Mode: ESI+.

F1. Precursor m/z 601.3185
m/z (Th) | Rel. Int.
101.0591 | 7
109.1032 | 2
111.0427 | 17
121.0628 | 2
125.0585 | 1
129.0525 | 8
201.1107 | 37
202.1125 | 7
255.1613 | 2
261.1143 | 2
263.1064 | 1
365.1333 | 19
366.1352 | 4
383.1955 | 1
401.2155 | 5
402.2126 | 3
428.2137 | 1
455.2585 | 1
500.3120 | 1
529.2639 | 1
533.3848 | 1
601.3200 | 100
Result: [M+H]+ of C30H48O12; a weak lead is (AA-BD)3 cyclic, O=C1CCCCC(=O)OCCCCOC(=O)CCCCC(=O)OCCCCOC(=O)CCCCC(=O)OCCCCO1 or something close to it. Elutes at 369 s.
Possible structures for C30H48O12 [M+H]+ (probability): (AA-BD)3 cyclic, O=C1CCCCC(=O)OCCCCOC(=O)CCCCC(=O)OCCCCOC(=O)CCCCC(=O)OCCCCO1 (0.21); other (0.79)
Peak assignments: 101.0591 = C5H9O2+; 111.0427 = C6H7O2+; 121.0628 = C8H9O+; 129.0525 = C6H9O3+; 201.1107 = C10H17O4+; 401.2155 = C20H33O8+; 601.3200 = C30H49O12+ precursor

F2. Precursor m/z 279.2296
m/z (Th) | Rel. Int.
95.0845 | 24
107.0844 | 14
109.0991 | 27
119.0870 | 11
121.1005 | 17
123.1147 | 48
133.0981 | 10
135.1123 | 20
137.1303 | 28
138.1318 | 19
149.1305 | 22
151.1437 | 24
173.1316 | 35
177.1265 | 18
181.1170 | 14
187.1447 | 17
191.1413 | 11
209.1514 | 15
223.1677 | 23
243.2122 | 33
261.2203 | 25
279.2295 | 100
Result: Tentative composition C18H31O2+. A better scan would help confirm this. Elutes at 353 s.
Peak assignments: 95.0845 = C7H11+; 107.0844 = C8H11+; 109.0991 = C8H13+; 121.1005 = C9H13+; 123.1147 = C9H15+; 137.1303 = C10H17+; 149.1305 = C11H17+; 177.1265 = C12H17O+; 191.1413 = C13H19O+ (C5H12O lost); 209.1514 = C13H21O2+ (C5H10 lost); 223.1677 = C14H23O2+ (C4H8 lost); 243.2122 = C18H27+ (2 H2O lost); 261.2203 = C18H29O+ (H2O lost); 279.2295 = C18H31O2+ precursor

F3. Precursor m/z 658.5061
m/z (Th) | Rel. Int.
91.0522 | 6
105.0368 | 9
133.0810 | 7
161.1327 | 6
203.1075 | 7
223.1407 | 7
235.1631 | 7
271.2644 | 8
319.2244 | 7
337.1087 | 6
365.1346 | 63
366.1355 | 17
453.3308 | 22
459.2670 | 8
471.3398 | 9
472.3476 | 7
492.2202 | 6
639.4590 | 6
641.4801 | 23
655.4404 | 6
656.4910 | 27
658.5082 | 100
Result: Tentative composition C33H72NO11+. A better scan would help confirm this. Elutes at 389 s.

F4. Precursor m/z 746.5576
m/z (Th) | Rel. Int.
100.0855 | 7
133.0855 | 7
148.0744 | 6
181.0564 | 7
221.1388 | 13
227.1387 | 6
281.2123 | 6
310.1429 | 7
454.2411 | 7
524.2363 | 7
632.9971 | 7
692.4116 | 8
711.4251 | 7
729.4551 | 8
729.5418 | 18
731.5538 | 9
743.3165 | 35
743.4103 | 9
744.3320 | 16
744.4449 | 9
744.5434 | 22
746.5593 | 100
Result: Tentative composition C37H80NO13+. A better scan would help confirm this. Elutes at 387 s.

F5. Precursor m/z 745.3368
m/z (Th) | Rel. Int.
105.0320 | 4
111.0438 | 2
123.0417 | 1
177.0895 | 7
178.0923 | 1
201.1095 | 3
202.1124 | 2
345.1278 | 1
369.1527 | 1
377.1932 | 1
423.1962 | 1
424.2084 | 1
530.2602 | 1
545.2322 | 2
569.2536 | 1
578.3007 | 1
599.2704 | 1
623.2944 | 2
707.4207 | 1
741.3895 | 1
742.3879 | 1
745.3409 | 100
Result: Likely formula C37H54O14 ([M+Na]+, ion C37H54NaO14+). Another ion of the same compound would help confirm this. Elutes at 383 s.
Peak assignments: 111.0438 = C6H7O2+; 623.2944 = C30H48NaO12+; 745.3409 = C37H54NaO14+ precursor

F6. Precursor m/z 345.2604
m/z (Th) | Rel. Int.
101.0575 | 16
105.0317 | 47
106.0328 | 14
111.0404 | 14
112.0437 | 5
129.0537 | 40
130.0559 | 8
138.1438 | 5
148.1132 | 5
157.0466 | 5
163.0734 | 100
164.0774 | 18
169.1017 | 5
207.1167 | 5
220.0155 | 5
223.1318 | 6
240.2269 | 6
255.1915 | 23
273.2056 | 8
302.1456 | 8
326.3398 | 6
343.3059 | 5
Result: Likely formula C19H36O5 ([M+H]+, ion C19H37O5+). Likely class: Fatty Acyls. A better scan would help confirm this. Elutes at 379 s.
Peak assignments: 101.0575 = C5H9O2+; 105.0317 = C7H5O+; 129.0537 = C6H9O3+; 163.0734 = C10H11O2+; 169.1017 = C13H13+; 255.1915 = C15H27O3+ (C4H10O2 lost); 273.2056 = C15H29O4+ (C4H8O lost)

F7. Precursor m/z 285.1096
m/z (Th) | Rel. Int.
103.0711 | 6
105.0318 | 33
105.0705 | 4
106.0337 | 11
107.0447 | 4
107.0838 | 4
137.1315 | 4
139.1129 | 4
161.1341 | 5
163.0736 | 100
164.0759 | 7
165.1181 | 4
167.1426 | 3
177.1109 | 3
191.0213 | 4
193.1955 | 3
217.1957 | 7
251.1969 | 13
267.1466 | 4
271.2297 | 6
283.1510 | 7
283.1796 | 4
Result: [M+H]+ of C17H16O4; best candidate, uncertain: CC(COC(=O)c1ccccc1)OC(=O)c1ccccc1. Likely class: Benzene and substituted derivatives. Elutes at 348 s.
Possible structures for C17H16O4 [M+H]+ (probability): CC(COC(=O)c1ccccc1)OC(=O)c1ccccc1 (0.65); 3-benzoyloxypropyl benzoate, O=C(OCCCOC(=O)c1ccccc1)c1ccccc1 (0.14); other (0.21)
Peak assignments: 105.0318 = C7H5O+; 105.0705 = C8H9+; 163.0736 = C10H11O2+

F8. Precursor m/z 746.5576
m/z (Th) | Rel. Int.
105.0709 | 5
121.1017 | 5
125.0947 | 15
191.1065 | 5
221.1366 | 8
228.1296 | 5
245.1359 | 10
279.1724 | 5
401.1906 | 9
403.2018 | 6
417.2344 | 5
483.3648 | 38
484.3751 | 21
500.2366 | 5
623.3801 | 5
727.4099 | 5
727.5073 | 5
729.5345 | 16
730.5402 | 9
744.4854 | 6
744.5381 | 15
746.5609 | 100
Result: Tentative composition C37H80NO13+. A better scan would help confirm this. Elutes at 390 s.

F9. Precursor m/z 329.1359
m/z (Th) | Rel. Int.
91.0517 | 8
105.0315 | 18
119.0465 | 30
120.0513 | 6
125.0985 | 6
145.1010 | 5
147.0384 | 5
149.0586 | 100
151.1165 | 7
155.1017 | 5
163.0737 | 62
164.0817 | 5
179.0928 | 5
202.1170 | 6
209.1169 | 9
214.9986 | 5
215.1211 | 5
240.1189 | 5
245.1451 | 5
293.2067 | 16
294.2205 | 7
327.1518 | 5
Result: [M+H]+ of C19H20O5; best candidate, uncertain: 2-(2-benzoyloxyethoxy)ethyl 4-methylbenzoate, Cc1ccc(C(=O)OCCOCCOC(=O)c2ccccc2)cc1. Likely class: Benzene and substituted derivatives. Elutes at 343 s.
Possible structures for C19H20O5 [M+H]+ (probability): 2-(2-benzoyloxyethoxy)ethyl 4-methylbenzoate, Cc1ccc(C(=O)OCCOCCOC(=O)c2ccccc2)cc1 (0.56); other (0.44)
Peak assignments: 105.0315 = C7H5O+; 145.1010 = C11H13+; 149.0586 = C9H9O2+; 163.0737 = C10H11O2+; 209.1169 = C12H17O3+

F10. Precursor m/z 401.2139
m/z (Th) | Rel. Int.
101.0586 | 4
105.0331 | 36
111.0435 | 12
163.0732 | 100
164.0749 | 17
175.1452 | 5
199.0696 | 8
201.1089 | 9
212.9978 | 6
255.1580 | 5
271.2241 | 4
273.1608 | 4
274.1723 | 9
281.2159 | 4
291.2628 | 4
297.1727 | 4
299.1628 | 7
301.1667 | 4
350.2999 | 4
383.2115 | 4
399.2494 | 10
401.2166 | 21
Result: [M+H]+ of C20H32O8; a weak lead is (AA-BD)2 cylic, O=C1CCCCC(=O)OCCCCOC(=O)CCCCC(=O)OCCCCO1 or something close to it. A better scan would help confirm this. Elutes at 368 s.
Possible structures for C20H32O8 [M+H]+ (probability): (AA-BD)2 cylic, O=C1CCCCC(=O)OCCCCOC(=O)CCCCC(=O)OCCCCO1 (0.39); other (0.61)
Peak assignments: 101.0586 = C5H9O2+; 105.0331 = C7H5O+; 111.0435 = C6H7O2+; 163.0732 = C10H11O2+; 175.1452 = C13H19+; 201.1089 = C10H17O4+; 255.1580 = C14H23O4+; 271.2241 = C16H31O3+; 299.1628 = C19H23O3+; 401.2166 = C20H33O8+ precursor

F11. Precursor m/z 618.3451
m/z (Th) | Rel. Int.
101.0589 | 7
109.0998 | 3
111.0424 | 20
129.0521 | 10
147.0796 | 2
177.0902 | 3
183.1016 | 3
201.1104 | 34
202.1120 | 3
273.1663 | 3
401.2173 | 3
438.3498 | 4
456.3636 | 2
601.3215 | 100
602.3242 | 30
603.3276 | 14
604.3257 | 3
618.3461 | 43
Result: [M+NH4]+ of C30H48O12; best candidate, uncertain: (AA-BD)3 cyclic, O=C1CCCCC(=O)OCCCCOC(=O)CCCCC(=O)OCCCCOC(=O)CCCCC(=O)OCCCCO1. Elutes at 369 s.
Possible structures for C30H48O12 [M+NH4]+ (probability): (AA-BD)3 cyclic, O=C1CCCCC(=O)OCCCCOC(=O)CCCCC(=O)OCCCCOC(=O)CCCCC(=O)OCCCCO1 (0.61); CCC1CC(=O)OC(CC)CC(=O)OC(CC)CC(=O)OC(CC)CC(=O)OC(CC)CC(=O)OC(CC)CC(=O)O1 (0.04); other (0.35)
Peak assignments: 101.0589 = C5H9O2+; 111.0424 = C6H7O2+; 129.0521 = C6H9O3+; 201.1104 = C10H17O4+; 601.3215 = C30H49O12+ (NH3 lost); 618.3461 = C30H52NO12+ precursor

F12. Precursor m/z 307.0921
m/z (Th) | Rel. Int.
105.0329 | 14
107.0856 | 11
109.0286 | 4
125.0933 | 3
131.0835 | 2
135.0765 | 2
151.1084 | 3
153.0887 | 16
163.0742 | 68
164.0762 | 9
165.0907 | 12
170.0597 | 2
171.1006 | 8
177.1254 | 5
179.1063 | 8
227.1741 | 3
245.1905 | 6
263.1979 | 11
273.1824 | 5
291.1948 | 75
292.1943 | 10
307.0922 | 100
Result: Tentative composition C17H16NaO4+. Elutes at 348 s.

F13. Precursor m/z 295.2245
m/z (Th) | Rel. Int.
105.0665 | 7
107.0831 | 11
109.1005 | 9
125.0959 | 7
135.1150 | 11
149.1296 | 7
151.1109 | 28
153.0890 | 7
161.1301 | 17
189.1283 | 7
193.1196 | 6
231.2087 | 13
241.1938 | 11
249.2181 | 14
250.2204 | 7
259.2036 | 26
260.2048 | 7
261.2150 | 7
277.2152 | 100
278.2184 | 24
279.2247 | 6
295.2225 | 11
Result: A weak lead: FA 18:3;O, C18H30O3, [M+H]+. Elutes at 371 s.
Peak assignments: 107.0831 = C8H11+; 109.1005 = C8H13+; 125.0959 = C8H13O+; 135.1150 = C10H15+; 151.1109 = C10H15O+; 153.0890 = C9H13O2+; 161.1301 = C12H17+; 193.1196 = C12H17O2+; 231.2087 = C17H27+ (CH2O2 + H2O lost); 241.1938 = C18H25+ (3 H2O lost); 249.2181 = C17H29O+ (CH2O2 lost); 259.2036 = C18H27O+ (2 H2O lost); 277.2152 = C18H29O2+ (H2O lost); 295.2225 = C18H31O3+ precursor

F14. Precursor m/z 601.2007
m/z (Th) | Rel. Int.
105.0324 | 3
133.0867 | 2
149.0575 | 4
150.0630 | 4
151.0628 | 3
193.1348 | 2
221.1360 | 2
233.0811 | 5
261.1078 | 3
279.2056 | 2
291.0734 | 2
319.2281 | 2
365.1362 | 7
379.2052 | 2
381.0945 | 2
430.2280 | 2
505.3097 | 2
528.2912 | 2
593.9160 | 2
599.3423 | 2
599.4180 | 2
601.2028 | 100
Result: Tentative composition C32H34NaO10+. Another ion of the same compound would help confirm this. Elutes at 385 s.
Peak assignments: 105.0324 = C7H5O+; 133.0867 = C6H13O3+; 221.1360 = C10H21O5+; 233.0811 = C13H13O4+; 291.0734 = C20H12NaO+; 601.2028 = C32H34NaO10+ precursor

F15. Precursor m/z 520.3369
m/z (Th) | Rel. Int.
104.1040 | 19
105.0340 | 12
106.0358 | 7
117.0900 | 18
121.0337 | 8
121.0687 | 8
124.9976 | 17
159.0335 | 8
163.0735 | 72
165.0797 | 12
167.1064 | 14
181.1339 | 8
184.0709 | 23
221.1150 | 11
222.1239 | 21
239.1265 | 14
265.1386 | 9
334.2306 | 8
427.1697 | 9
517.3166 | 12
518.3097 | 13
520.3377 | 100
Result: A weak lead: LPC 18:2, C26H50NO7P, [M+H]+. A better scan would help confirm this. Elutes at 340 s.
Peak assignments: 105.0340 = C7H5O+; 117.0900 = C6H13O2+; 124.9976 = C2H6O4P+; 163.0735 = C10H11O2+; 167.1064 = C10H15O2+; 184.0709 = C5H15NO4P+; 221.1150 = C13H17O3+; 239.1265 = C13H19O4+; 520.3377 = C26H51NO7P+ precursor

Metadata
Sample origin: Homo sapiens
Acquired on: maXis
Material: skin swab
Project: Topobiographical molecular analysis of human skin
